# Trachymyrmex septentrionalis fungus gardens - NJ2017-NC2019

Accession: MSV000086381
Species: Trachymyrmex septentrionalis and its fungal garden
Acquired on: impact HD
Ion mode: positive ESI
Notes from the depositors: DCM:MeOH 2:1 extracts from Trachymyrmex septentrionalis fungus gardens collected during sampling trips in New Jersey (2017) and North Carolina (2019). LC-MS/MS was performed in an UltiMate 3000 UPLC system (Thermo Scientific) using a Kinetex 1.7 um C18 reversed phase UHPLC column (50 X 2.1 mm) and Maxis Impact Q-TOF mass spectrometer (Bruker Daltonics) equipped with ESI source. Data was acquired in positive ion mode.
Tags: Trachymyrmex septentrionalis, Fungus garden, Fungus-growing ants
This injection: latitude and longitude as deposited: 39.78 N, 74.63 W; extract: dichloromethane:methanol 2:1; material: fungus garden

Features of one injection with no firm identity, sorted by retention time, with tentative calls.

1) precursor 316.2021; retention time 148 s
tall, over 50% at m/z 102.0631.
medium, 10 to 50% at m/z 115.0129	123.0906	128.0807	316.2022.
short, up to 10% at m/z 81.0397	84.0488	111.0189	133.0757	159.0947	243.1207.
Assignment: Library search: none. No formula scored well. Low-mass fragments fit 133.0757 C8H9N2+, 111.0189 C4H3N2O2+.

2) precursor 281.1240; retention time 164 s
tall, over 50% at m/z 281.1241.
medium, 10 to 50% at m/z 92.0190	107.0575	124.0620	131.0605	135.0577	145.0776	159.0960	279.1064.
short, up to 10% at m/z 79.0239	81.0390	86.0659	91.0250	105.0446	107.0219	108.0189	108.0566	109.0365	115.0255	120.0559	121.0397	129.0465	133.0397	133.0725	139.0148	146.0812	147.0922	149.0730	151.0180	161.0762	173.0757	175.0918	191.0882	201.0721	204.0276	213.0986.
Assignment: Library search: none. No formula scored well. Low-mass fragments fit 131.0605 C8H7N2+, 120.0559 C6H6N3+, 108.0189 C4H2N3O+, 105.0446 C6H5N2+.

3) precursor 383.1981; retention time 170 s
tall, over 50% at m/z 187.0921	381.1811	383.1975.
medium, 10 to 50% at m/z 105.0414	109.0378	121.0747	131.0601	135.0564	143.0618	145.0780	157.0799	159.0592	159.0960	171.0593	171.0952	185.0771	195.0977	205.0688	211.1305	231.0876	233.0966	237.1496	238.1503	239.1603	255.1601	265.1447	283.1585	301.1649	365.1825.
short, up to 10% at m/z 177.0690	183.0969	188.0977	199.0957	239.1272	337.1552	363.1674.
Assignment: Best ion formula, uncertain: C22H27N2O4+.

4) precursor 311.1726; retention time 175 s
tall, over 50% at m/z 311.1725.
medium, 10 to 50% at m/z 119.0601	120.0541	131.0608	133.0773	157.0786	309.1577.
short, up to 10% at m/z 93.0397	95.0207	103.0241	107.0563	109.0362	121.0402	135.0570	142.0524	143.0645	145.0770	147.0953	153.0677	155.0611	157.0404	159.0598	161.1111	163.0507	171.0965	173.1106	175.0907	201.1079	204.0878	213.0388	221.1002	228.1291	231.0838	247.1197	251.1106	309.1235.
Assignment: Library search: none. No formula scored well. Low-mass fragments fit 131.0608 C8H7N2+, 119.0601 C7H7N2+.

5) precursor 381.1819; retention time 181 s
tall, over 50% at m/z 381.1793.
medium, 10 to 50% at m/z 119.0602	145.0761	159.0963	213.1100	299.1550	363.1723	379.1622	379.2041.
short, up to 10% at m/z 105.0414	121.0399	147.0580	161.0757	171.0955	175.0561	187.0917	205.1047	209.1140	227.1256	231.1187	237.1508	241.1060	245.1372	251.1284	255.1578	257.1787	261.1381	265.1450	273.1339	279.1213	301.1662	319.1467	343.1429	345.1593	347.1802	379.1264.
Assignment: Best ion formula, uncertain: C22H25N2O4+.

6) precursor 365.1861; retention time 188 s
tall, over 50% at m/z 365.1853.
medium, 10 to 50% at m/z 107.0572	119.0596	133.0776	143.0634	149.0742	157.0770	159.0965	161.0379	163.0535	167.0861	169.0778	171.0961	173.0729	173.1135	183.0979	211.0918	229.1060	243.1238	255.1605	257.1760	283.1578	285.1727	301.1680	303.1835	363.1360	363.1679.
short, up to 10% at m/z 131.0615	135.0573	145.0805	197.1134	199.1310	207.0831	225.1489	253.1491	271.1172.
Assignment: Ion formula C22H25N2O3+; adduct and structure open. A better scan would help confirm this.

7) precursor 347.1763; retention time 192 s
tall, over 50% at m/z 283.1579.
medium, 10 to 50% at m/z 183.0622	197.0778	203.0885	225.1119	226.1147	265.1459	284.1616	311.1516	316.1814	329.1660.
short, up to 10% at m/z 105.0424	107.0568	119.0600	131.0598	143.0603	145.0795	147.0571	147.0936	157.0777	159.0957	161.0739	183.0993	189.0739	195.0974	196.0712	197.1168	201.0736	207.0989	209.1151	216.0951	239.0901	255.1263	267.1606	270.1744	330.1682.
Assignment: Best ion formula, uncertain: C22H23N2O2+. This ion alone may not settle the call.

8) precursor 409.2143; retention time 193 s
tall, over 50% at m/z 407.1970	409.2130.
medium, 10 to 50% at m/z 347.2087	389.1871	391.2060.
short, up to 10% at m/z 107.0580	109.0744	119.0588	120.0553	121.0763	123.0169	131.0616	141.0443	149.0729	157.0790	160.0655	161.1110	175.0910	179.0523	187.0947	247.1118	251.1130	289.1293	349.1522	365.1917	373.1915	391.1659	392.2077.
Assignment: Best ion formula, uncertain: C24H29N2O4+. A better scan would help confirm this.

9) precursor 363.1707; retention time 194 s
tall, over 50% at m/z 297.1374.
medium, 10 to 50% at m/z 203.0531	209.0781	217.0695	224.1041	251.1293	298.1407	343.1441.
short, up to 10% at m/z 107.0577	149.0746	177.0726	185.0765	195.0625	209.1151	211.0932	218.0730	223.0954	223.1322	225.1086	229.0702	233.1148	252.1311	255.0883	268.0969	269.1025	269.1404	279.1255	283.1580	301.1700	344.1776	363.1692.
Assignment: Best ion formula, uncertain: C22H23N2O3+. This ion alone may not settle the call.

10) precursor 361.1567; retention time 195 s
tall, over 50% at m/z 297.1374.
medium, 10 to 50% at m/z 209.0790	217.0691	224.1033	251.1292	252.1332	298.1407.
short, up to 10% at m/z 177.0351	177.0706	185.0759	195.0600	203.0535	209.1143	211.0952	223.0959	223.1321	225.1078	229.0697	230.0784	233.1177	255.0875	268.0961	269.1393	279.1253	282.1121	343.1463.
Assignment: Best ion formula, uncertain: C19H22FN2O4+. A better scan would help confirm this.

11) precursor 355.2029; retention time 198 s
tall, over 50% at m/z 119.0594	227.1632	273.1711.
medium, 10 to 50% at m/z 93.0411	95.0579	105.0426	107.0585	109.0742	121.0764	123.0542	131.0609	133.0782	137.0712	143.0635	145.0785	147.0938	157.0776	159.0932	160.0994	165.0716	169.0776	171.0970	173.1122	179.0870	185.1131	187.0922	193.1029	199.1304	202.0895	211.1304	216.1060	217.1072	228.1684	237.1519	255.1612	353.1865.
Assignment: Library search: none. No formula scored well. Low-mass fragments fit 137.0712 C7H9N2O+, 131.0609 C8H7N2+, 121.0764 C7H9N2+.

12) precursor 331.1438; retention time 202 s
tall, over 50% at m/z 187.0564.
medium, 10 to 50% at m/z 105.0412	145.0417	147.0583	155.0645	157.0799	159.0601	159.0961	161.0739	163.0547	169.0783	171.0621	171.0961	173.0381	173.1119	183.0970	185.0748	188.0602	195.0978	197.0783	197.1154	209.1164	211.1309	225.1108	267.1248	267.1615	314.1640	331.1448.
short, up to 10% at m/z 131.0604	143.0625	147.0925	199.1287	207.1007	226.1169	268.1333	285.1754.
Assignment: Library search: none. No formula scored well. Low-mass fragments fit 163.0547 C13H7+, 131.0604 C8H7N2+.

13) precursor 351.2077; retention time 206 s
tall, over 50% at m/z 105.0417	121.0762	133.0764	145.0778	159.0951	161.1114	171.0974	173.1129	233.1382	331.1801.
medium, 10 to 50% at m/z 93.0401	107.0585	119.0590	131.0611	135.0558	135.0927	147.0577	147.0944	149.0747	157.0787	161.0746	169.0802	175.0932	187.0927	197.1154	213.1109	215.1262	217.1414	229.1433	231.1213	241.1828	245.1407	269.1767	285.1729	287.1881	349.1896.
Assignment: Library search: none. No formula scored well. Low-mass fragments fit 133.0764 C8H9N2+, 121.0762 C7H9N2+.

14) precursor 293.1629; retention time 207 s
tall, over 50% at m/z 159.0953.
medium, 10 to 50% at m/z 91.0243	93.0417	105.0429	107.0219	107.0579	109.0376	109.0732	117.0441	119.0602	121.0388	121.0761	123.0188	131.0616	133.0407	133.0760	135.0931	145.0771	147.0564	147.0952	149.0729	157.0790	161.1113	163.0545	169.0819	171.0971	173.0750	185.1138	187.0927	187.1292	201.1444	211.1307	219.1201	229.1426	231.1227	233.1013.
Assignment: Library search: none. No formula scored well. Low-mass fragments fit 133.0760 C8H9N2+, 121.0761 C7H9N2+, 119.0602 C7H7N2+.

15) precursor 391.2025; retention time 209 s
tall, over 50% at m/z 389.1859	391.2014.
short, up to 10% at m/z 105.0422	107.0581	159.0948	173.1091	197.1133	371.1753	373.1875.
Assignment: Likely formula C24H26N2O3 ([M+H]+, ion C24H27N2O3+).

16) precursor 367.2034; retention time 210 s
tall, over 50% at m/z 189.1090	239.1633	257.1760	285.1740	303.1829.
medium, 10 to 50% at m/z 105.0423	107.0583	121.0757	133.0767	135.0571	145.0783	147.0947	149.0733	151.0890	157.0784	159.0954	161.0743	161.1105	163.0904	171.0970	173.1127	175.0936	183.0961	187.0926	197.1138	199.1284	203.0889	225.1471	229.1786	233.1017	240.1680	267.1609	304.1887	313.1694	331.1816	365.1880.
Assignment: Best ion formula, uncertain: C22H27N2O3+.
